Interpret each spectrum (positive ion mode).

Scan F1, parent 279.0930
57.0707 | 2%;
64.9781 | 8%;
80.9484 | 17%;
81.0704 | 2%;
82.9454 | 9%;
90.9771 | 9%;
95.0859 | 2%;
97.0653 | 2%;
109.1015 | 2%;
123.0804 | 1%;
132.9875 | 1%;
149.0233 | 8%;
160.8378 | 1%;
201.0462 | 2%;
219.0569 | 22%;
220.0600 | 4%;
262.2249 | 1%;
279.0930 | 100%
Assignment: Composition C18H16OP+; not identified further. RT 5.7 min.

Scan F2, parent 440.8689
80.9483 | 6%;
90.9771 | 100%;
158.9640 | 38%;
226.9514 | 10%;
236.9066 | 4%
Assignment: Likely inorganic or metal-containing ion. Estimated probability 0.80. RT 5.6 min.

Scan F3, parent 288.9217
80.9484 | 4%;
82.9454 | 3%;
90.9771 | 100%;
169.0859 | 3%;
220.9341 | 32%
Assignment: Likely inorganic or metal-containing ion. Estimated probability 0.80. RT 5.7 min.

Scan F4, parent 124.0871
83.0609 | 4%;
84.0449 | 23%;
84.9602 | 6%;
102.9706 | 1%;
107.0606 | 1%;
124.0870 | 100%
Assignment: Ion formula probably C6H10N3+. RT 5.6 min.

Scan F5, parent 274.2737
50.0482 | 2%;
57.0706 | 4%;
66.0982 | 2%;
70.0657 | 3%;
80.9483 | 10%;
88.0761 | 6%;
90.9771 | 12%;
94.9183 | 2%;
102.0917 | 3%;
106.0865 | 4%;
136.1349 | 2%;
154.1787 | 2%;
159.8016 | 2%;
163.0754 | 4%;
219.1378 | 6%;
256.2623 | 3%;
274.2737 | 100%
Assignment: Composition C16H36NO2+; not identified further. RT 5.6 min.

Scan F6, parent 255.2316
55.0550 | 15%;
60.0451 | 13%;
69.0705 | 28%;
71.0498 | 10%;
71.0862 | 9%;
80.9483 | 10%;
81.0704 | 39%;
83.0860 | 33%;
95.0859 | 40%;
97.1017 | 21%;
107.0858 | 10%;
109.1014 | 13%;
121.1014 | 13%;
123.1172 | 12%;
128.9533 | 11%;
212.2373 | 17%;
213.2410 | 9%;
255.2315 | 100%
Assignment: C16H31O2+; most likely C16H30O2 as [M+H]+. No structure assigned. Estimated probability 0.84. RT 5.7 min.
Annotated peaks: 55.0550 C4H7+; 69.0705 C5H9+; 71.0498 C4H7O+; 71.0862 C5H11+; 81.0704 C6H9+; 83.0860 C6H11+; 95.0859 C7H11+; 97.1017 C7H13+; 107.0858 C8H11+; 109.1014 C8H13+; 121.1014 C9H13+; 123.1172 C9H15+; 255.2315 C16H31O2+ precursor

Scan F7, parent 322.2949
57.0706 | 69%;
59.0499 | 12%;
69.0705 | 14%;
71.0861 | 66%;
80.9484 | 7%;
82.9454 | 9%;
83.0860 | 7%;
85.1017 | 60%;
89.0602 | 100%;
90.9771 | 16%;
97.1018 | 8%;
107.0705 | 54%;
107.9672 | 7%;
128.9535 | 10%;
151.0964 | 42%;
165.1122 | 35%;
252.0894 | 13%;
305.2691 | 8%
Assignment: C17H40NO4+; most likely C17H36O4 as [M+NH4]+. No structure assigned. Class: Organooxygen compounds. Estimated probability 0.95. RT 5.7 min.
Chance of each structure for C17H36O4 [M+NH4]+: 2-[2-(2-undecoxyethoxy)ethoxy]ethanol, CCCCCCCCCCCOCCOCCOCCO, p=0.30; 2-[2-[2-(8-methyldecoxy)ethoxy]ethoxy]ethanol, CCC(C)CCCCCCCOCCOCCOCCO, p=0.11; 2-[2-[2-(9-methyldecoxy)ethoxy]ethoxy]ethanol, CC(C)CCCCCCCCOCCOCCOCCO, p=0.09; 2-[2-[2-(4-methyldecoxy)ethoxy]ethoxy]ethanol, CCCCCCC(C)CCCOCCOCCOCCO, p=0.05; 2-[2-[2-(3-methyldecoxy)ethoxy]ethoxy]ethanol, CCCCCCCC(C)CCOCCOCCOCCO, p=0.05; none of these, p=0.40
Annotated peaks: 57.0706 C4H9+; 59.0499 C3H7O+; 69.0705 C5H9+; 71.0861 C5H11+; 83.0860 C6H11+; 85.1017 C6H13+; 97.1018 C7H13+; 107.0705 C4H11O3+; 151.0964 C6H15O4+; 165.1122 C7H17O4+; 305.2691 C17H37O4+ loss of NH3

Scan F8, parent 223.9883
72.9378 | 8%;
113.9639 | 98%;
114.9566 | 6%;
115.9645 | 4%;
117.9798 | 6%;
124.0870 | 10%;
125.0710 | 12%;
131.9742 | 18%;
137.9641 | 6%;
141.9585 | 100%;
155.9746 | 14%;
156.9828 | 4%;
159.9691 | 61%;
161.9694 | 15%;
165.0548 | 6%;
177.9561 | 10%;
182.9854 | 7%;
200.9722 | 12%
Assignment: Likely inorganic or metal-containing ion. Estimated probability 0.80. RT 5.6 min.

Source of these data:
Organism or sample type: Homo sapiens
Acquired on: Q Exactive
Material: blood plasma
Title: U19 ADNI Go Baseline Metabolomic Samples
